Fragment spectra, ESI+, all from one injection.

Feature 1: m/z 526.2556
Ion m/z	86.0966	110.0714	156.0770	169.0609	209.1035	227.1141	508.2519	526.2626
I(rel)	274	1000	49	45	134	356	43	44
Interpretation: By mass alone: 110.0714 C5H8N3+, 86.0966 C5H12N+. Possible markers: 110.0714 (histidine immonium), 86.0966 (leucine or isoleucine immonium). No confident formula. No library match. Elutes at 61 s.

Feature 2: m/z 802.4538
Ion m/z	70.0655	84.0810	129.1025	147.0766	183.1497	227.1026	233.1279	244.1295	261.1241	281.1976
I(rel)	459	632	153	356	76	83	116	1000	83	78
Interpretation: By mass alone: 147.0766 C5H11N2O3+, 129.1025 C6H13N2O+, 84.0810 C5H10N+, 70.0655 C4H8N+. Possible markers: 84.0810 (lysine or pipecolate immonium), 70.0655 (proline immonium). No confident formula. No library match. Elutes at 101 s.

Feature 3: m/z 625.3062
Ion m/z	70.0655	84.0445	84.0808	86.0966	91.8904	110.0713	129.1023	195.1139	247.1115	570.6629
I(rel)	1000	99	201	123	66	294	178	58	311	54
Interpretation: By mass alone: 110.0713 C5H8N3+, 86.0966 C5H12N+, 84.0808 C5H10N+, 84.0445 C4H6NO+, 70.0655 C4H8N+. Possible markers: 110.0713 (histidine immonium), 84.0808 (lysine or pipecolate immonium), 70.0655 (proline immonium). No confident formula. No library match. Elutes at 196 s.

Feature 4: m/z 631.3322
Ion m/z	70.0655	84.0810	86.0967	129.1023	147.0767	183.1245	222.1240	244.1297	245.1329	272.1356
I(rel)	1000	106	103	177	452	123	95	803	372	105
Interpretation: By mass alone: 147.0767 C5H11N2O3+, 86.0967 C5H12N+, 84.0810 C5H10N+, 70.0655 C4H8N+. Possible markers: 70.0655 (proline immonium). No confident formula. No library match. Elutes at 200 s.

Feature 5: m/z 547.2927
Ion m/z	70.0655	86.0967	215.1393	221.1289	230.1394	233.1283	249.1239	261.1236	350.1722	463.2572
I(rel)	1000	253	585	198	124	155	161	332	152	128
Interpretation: By mass alone: 86.0967 C5H12N+, 70.0655 C4H8N+. Possible markers: 86.0967 (leucine or isoleucine immonium), 70.0655 (proline immonium). No confident formula. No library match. Elutes at 209 s.

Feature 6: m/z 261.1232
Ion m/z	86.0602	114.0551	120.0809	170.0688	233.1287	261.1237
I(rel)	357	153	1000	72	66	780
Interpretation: [M+H]+ of C14H16N2O3, probably cyclo(Phe-4-Hyp), O=C1C(Cc2ccccc2)N=C(O)C2CC(O)CN12. Elutes at 243 s.
Peaks:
  86.0602 = C4H8NO+ loss of C10H9NO2
  114.0551 = C5H8NO2+ loss of C9H9NO
  120.0809 = C8H10N+ phenylalanine immonium
  233.1287 = C13H17N2O2+ loss of CO
  261.1237 = precursor
Ranked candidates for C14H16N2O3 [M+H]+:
  cyclo(Phe-4-Hyp), O=C1C(Cc2ccccc2)N=C(O)C2CC(O)CN12: 73%
  cyclo(-L-Phe-D-6-Hyp), O=C1C(Cc2ccccc2)N=C(O)C2(O)CCCN12: 10%
  none of these: 17%

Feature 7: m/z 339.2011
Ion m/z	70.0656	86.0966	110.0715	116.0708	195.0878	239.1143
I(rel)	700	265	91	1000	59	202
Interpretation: By mass alone: 116.0708 C5H10NO2+, 86.0966 C5H12N+, 70.0656 C4H8N+. Possible markers: 86.0966 (leucine or isoleucine immonium), 70.0656 (proline immonium). No confident formula. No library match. Elutes at 259 s.

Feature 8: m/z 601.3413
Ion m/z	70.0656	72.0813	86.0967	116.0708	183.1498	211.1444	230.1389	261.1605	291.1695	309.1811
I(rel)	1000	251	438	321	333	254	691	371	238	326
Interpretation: By mass alone: 116.0708 C5H10NO2+, 86.0967 C5H12N+, 72.0813 C4H10N+, 70.0656 C4H8N+. Possible markers: 86.0967 (leucine or isoleucine immonium), 70.0656 (proline immonium). No confident formula. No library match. Elutes at 277 s.

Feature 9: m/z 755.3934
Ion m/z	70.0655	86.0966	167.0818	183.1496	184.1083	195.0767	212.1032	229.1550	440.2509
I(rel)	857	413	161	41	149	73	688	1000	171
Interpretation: Likely formula C33H54N8O12 ([M+H]+, ion C33H55N8O12+). Elutes at 284 s.
Peaks:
  70.0655 = C4H8N+
  86.0966 = C5H12N+
  167.0818 = C8H11N2O2+
  183.1496 = C10H19N2O+
  184.1083 = C8H14N3O2+
  195.0767 = C9H11N2O3+
  212.1032 = C9H14N3O3+
  229.1550 = C11H21N2O3+

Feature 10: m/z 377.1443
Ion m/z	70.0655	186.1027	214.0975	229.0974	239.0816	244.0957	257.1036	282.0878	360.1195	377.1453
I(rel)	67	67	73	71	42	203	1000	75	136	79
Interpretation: [M+H]+ of C17H20N4O6, probably Riboflavin, Cc1cc2nc3c(=O)[nH]c(=O)nc-3n(CC(O)C(O)C(O)CO)c2cc1C. Likely class: Pteridines and derivatives. Elutes at 315 s.
Peaks:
  70.0655 = C4H8N+
  186.1027 = C11H12N3+ loss of C6H9NO6
  214.0975 = C12H12N3O+ loss of C5H9NO5
  229.0974 = C13H13N2O2+ loss of C4H8N2O4
  239.0816 = C14H11N2O2+ loss of C3H10N2O4
  282.0878 = C15H12N3O3+ loss of C2H9NO3
  360.1195 = C17H18N3O6+ loss of NH3
  377.1453 = precursor
Ranked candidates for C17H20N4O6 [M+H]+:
  Riboflavin, Cc1cc2nc3c(=O)[nH]c(=O)nc-3n(CC(O)C(O)C(O)CO)c2cc1C: 81%
  none of these: 19%

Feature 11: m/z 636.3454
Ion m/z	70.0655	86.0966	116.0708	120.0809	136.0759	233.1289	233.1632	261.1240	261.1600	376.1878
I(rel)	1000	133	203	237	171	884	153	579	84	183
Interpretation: By mass alone: 136.0759 C8H10NO+, 120.0809 C8H10N+, 116.0708 C5H10NO2+, 86.0966 C5H12N+, 70.0655 C4H8N+. Possible markers: 136.0759 (tyrosine immonium), 120.0809 (phenylalanine immonium), 70.0655 (proline immonium). No confident formula. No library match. Elutes at 322 s.

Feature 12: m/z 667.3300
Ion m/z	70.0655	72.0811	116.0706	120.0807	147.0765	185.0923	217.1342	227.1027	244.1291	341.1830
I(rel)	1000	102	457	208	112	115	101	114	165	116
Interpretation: By mass alone: 147.0765 C5H11N2O3+, 120.0807 C8H10N+, 116.0706 C5H10NO2+, 72.0811 C4H10N+, 70.0655 C4H8N+. Possible markers: 120.0807 (phenylalanine immonium), 70.0655 (proline immonium). No confident formula. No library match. Elutes at 326 s.

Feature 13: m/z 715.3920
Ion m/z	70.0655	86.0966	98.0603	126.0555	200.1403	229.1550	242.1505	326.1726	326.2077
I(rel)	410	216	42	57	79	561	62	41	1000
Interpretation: By mass alone: 126.0555 C6H8NO2+, 86.0966 C5H12N+, 70.0655 C4H8N+. Possible markers: 86.0966 (leucine or isoleucine immonium), 70.0655 (proline immonium). No confident formula. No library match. Elutes at 327 s.

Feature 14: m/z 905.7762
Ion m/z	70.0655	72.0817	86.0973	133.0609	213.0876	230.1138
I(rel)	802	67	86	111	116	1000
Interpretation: By mass alone: 86.0973 C5H12N+, 72.0817 C4H10N+, 70.0655 C4H8N+. Possible markers: 70.0655 (proline immonium). No confident formula. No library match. Elutes at 353 s.

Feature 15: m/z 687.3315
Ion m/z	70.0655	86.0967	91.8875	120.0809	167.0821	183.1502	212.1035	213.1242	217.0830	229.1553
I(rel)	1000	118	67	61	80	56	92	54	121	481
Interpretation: By mass alone: 120.0809 C8H10N+, 86.0967 C5H12N+, 70.0655 C4H8N+. Possible markers: 70.0655 (proline immonium). No confident formula. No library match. Elutes at 354 s.

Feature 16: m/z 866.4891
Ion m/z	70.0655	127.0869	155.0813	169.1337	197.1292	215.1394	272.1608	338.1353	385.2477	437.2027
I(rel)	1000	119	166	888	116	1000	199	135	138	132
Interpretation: By mass alone: 127.0869 C6H11N2O+, 70.0655 C4H8N+. Possible markers: 70.0655 (proline immonium). No confident formula. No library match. Elutes at 362 s.

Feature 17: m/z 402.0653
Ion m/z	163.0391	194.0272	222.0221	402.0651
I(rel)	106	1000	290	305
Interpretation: Likely formula C19H15NO7S ([M+H]+, ion C19H16NO7S+). Elutes at 420 s.
Peaks:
  163.0391 = C9H7O3+
  194.0272 = C9H8NO2S+
  222.0221 = C10H8NO3S+ loss of C9H8O4
  402.0651 = precursor

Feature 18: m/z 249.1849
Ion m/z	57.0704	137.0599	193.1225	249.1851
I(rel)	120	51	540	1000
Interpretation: [M+H]+ of C16H24O2, probably 3',5'-Bis(tert-butyl)-4'-hydroxyacetophenone, CC(=O)c1cc(C(C)(C)C)c(O)c(C(C)(C)C)c1. Elutes at 662 s.
Peaks:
  57.0704 = C4H9+ (piece *C(C)(C)C)
  137.0599 = C8H9O2+ loss of C8H16
  193.1225 = C12H17O2+ (piece *c1cc(C(C)=O)cc(C(C)(C)C)c1O)
  249.1851 = precursor
Ranked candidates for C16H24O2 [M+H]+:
  3',5'-Bis(tert-butyl)-4'-hydroxyacetophenone, CC(=O)c1cc(C(C)(C)C)c(O)c(C(C)(C)C)c1: 76%
  1-(3,5-ditert-butyl-2-hydroxyphenyl)ethanone, CC(=O)c1cc(C(C)(C)C)cc(C(C)(C)C)c1O: 3%
  7-tert-butyl-2,2,8-trimethyl-3,4-dihydrochromen-6-ol, Cc1c2c(cc(O)c1C(C)(C)C)CCC(C)(C)O2: 3%
  none of these: 18%

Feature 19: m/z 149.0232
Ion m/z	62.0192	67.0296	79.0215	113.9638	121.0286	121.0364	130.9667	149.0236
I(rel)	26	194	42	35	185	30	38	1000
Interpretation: Tentative composition C8H5O3+. May be an in-source fragment. Elutes at 747 s.

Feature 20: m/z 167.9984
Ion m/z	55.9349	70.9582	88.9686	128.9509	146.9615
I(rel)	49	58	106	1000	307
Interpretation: Reads as inorganic or metal-containing ion. Elutes at 854 s.

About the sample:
Instrument: Q Exactive
Preparation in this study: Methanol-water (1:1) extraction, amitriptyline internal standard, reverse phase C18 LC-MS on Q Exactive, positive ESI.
Sample metadata: setting: anaerobic; extract: methanol-water (1:1); medium: diluted BHI; run type: medium control; time: 6 h; treatment: reference chemical mix; method: C18 reverse phase, positive ESI, Q Exactive
Data set: Bacteroides thetaiotaomicron
Keywords: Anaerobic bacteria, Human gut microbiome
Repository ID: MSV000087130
